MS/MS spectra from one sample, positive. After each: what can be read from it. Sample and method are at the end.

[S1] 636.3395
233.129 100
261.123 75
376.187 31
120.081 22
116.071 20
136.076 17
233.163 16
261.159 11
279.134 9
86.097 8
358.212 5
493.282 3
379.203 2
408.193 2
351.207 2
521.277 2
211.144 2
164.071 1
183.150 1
Ion C34H46N5O7+, likely [M+H]+ of C34H45N5O7; structure open. This scan alone may not settle the call. Estimated probability 0.84. Retention 2.7 min.
Annotated peaks: 86.097 C5H12N+; 116.071 C5H10NO2+; 120.081 C8H10N+; 136.076 C8H10NO+; 233.129 C13H17N2O2+; 261.123 C14H17N2O3+; 261.159 C15H21N2O2+; 279.134 C14H19N2O4+; 376.187 C19H26N3O5+

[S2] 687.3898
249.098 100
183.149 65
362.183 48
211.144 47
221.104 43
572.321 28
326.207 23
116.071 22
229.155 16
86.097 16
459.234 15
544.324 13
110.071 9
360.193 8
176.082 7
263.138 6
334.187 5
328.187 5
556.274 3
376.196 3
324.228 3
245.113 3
Tentative composition C33H51N8O8+. This scan alone may not settle the call. Estimated probability 0.69. Retention 2.7 min.
Annotated peaks: 86.097 C5H12N+; 110.071 C5H8N3+; 116.071 C5H10NO2+; 176.082 C9H10N3O+; 183.149 C10H19N2O+; 211.144 C11H19N2O2+; 229.155 C11H21N2O3+

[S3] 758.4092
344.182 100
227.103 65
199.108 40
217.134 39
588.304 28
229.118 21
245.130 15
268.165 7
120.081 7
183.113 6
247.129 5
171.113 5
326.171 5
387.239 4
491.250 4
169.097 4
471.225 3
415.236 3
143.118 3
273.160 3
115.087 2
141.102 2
Ion C37H56N7O10+, likely [M+H]+ of C37H55N7O10; structure open. Estimated probability 0.82. Retention 2.7 min.
Annotated peaks: 120.081 C8H10N+; 171.113 C8H15N2O2+; 183.113 C9H15N2O2+; 199.108 C9H15N2O3+; 217.134 C13H17N2O+; 268.165 C13H22N3O3+
Structure candidates for C37H55N7O10 [M+H]+, most likely first: 0.15 CC(NC(=O)C(N)C(C)C)C(=O)N1CCCC1C(=O)NC(Cc1ccccc1)C(=O)N1CCCC1C(=O)NC(CCC(=O)O)C(=O)NC(C(=O)O)C(C)C (in silico); 0.85 none of these

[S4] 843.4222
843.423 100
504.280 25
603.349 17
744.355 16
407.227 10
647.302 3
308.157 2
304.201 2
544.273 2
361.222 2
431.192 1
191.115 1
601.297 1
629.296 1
Tentative composition C38H60N8NaO12+. Estimated probability 0.58. Retention 2.8 min.
Structure candidates for C38H60N8O12 [M+Na]+, most likely first: 0.10 CC(C)CC(NC(=O)C(NC(=O)C1CCCN1C(=O)C(CCC(=O)O)NC(=O)C1CCC(=O)N1)C(C)C)C(=O)NCC(=O)N1CCCC1C(=O)NC(C(=O)O)C(C)C (in silico); 0.90 none of these

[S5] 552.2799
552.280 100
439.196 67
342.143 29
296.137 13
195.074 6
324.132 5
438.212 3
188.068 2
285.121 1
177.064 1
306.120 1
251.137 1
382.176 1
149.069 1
[M+Na]+ of C27H39N5O6; a weak lead is CC(C)CC(NC(=O)C1CCCN1C(=O)C(Cc1ccccc1)NC(=O)C1CCCN1C(=O)CN)C(=O)O or something close to it. Likely class: Polypeptides. Estimated probability 0.52. Retention 2.8 min.
Structure candidates for C27H39N5O6 [M+Na]+, most likely first: 0.30 CCC(C)C(NC(=O)C1CCCN1C(=O)C(Cc1ccccc1)NC(=O)C1CCCN1C(=O)CN)C(=O)O; 0.19 CC(C)CC(NC(=O)C1CCCN1C(=O)C(Cc1ccccc1)NC(=O)C1CCCN1C(=O)CN)C(=O)O; 0.51 none of these

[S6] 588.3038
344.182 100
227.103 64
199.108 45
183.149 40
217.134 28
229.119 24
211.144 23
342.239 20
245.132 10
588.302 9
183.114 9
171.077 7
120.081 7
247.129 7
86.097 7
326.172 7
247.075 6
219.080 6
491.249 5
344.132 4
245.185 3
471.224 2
Ion C29H42N5O8+, likely [M+H]+ of C29H41N5O8; structure open. Estimated probability 0.77. Retention 2.8 min.
Annotated peaks: 86.097 C5H12N+; 120.081 C8H10N+; 171.077 C7H11N2O3+; 183.114 C9H15N2O2+; 183.149 C10H19N2O+; 199.108 C9H15N2O3+; 211.144 C11H19N2O2+; 217.134 C13H17N2O+; 219.080 C16H11O+; 227.103 C10H15N2O4+; 229.119 C10H17N2O4+; 245.132 C19H17+; 247.075 C17H11O2+; 247.129 C10H19N2O5+; 326.172 C15H24N3O5+; 342.239 C17H32N3O4+; 344.182 C15H26N3O6+; 491.249 C24H35N4O7+ loss of C5H7NO; 588.302 C29H42N5O8+ precursor
Structure candidates for C29H41N5O8 [M+H]+, most likely first: 0.22 CC(C)C(NC(=O)C(CCC(=O)O)NC(=O)C1CCCN1C(=O)C(Cc1ccccc1)NC(=O)C1CCCN1)C(=O)O (in silico); 0.78 none of these

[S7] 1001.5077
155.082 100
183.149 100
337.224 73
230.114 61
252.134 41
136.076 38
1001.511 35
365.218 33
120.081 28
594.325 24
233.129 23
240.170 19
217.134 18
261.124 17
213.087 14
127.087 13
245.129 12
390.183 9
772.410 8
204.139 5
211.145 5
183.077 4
[M+H]+ of C50H68N10O12; a weak lead is CCC(C)C(NC(=O)C1CCCN1C(=O)CNC(=O)C1CCCN1C(=O)C(Cc1ccccc1)NC(=O)C1CCCN1C(=O)C(N)Cc1ccc(O)cc1)C(=O)N1CCCC1C(=O)NC(CC(N)=O)C(=O)O or something close to it. Estimated probability 0.52. Retention 2.8 min.
Annotated peaks: 120.081 C8H10N+; 127.087 C6H11N2O+; 136.076 C8H10NO+; 155.082 C7H11N2O2+; 183.077 C8H11N2O3+; 183.149 C10H19N2O+; 204.139 C13H18NO+; 211.145 C11H19N2O2+; 217.134 C13H17N2O+; 233.129 C13H17N2O2+; 245.129 C14H17N2O2+; 1001.511 C50H69N10O12+ precursor
Structure candidates for C50H68N10O12 [M+H]+, most likely first: 0.39 CCC(C)C(NC(=O)C1CCCN1C(=O)CNC(=O)C1CCCN1C(=O)C(Cc1ccccc1)NC(=O)C1CCCN1C(=O)C(N)Cc1ccc(O)cc1)C(=O)N1CCCC1C(=O)NC(CC(N)=O)C(=O)O; 0.61 none of these

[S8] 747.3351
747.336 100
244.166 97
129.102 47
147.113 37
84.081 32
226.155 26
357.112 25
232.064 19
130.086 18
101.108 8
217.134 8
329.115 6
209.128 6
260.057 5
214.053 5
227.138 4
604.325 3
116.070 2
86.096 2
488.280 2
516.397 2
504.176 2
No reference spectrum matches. No confident formula. By mass alone: 101.108 C5H13N2+, 84.081 C5H10N+. Commonly read as 84.081 (lysine or pipecolate immonium), though other structures fit. Retention 2.8 min.

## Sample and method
Species: Bacillus subtilis
MS platform: Q Exactive
Sample: medium: LB
Project: Bacilus subtilis fungus interaction II
